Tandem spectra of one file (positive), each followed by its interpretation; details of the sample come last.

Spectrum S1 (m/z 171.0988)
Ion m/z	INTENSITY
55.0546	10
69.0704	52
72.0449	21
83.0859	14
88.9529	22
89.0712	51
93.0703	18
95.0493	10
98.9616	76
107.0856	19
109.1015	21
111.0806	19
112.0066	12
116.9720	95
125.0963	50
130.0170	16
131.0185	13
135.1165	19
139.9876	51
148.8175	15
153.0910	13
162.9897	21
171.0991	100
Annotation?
The ion is C7H16NaO3+. This ion alone may not settle the call. Much of the strong signal is not assigned to this ion. Eluted at 14.2 min.

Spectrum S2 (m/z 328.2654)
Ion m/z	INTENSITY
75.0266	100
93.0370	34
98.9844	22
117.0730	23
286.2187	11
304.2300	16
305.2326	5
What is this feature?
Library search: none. Formula candidates: C19H38NOS+ 0.51. If right, neutral C19H37NOS, [M+H]+. If C19H38NOS+: main product ions: 286.2187 C16H32NOS+, 117.0730 C6H13S+, 93.0370 C3H9OS+, 75.0266 C3H7S+. Mass differences fit C3H6 to 286.2187. Eluted at 14.2 min.

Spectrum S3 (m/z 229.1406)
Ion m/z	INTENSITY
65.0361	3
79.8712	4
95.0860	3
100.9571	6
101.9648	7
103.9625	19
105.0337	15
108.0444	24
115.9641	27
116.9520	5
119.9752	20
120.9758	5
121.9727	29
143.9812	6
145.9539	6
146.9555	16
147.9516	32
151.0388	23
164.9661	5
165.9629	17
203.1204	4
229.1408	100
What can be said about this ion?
Reads as inorganic or metal-containing ion. Confidence 0.80. Eluted at 14.2 min.

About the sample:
Organisms in the study include: Bacteria, Fungi
Mass spectrometer: Q Exactive Plus
Setting: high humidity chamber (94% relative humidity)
Material: building material coupon swab
Title: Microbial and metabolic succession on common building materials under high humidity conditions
